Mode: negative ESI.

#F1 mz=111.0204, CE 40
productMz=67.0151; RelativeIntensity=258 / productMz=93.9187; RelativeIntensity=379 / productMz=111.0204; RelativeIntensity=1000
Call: Ion formula probably C4H3N2O2-. This scan alone may not settle the call. Retention 211 s.

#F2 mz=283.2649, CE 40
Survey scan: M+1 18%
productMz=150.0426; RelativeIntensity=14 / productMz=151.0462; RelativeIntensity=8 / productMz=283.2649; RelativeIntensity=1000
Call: The ion is C18H35O2-. Retention 211 s.

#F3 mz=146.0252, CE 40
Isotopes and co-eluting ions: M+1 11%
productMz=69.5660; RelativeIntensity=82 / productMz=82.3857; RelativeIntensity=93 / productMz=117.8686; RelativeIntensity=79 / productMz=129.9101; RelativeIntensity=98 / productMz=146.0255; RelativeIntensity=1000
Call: The ion is C8H4NO2-. This scan alone may not settle the call. Retention 212 s.

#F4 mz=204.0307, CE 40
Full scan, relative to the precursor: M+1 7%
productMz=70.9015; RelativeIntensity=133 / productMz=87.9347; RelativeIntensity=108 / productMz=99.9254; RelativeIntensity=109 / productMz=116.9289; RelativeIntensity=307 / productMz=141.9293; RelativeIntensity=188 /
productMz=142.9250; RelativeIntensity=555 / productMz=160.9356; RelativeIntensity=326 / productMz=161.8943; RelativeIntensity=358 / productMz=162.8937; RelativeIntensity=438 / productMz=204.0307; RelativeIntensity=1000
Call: Likely inorganic or metal-containing ion. Estimated probability 0.80. Retention 212 s.

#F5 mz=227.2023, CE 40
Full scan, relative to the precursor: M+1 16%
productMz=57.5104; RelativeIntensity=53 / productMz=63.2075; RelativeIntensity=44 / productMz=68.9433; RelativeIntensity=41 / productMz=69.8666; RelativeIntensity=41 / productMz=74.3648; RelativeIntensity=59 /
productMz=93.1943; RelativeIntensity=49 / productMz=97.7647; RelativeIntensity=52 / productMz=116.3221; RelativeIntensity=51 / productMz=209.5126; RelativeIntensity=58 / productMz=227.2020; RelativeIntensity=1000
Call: Ion formula probably C14H27O2-. This scan alone may not settle the call. Retention 213 s.

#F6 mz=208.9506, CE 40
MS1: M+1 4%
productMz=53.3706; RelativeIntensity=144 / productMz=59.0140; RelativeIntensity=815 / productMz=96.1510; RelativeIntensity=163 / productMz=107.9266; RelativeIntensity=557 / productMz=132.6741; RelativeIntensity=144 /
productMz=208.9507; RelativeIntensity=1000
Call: Likely inorganic or metal-containing ion. This scan alone may not settle the call. Estimated probability 0.78. Retention 215 s.

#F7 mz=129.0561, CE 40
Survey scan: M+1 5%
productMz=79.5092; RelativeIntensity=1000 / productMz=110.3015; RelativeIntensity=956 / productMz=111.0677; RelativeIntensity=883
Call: The ion is C6H9O3-. This scan alone may not settle the call. Some main peaks are unassigned, so the spectrum may be mixed. Retention 216 s.

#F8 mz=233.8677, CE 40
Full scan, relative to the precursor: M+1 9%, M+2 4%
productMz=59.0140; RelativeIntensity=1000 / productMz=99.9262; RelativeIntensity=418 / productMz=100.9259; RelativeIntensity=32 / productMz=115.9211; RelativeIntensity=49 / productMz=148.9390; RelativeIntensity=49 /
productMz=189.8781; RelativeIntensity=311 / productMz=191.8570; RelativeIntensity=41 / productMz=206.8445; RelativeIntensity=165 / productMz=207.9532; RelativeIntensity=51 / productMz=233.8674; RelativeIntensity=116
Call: Likely inorganic or metal-containing ion. Estimated probability 0.80. Retention 217 s.

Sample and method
Organism or sample type: Mus musculus
MS platform: Thermo Q Exactive HF hybrid Orbitrap
Sample metadata: genotype: wild type; strain: FVB129 (wild-type control for FMR1); material: anterior cingulate cortex; treatment: WT; sample source: Anterior Cingulate Cortex
Study: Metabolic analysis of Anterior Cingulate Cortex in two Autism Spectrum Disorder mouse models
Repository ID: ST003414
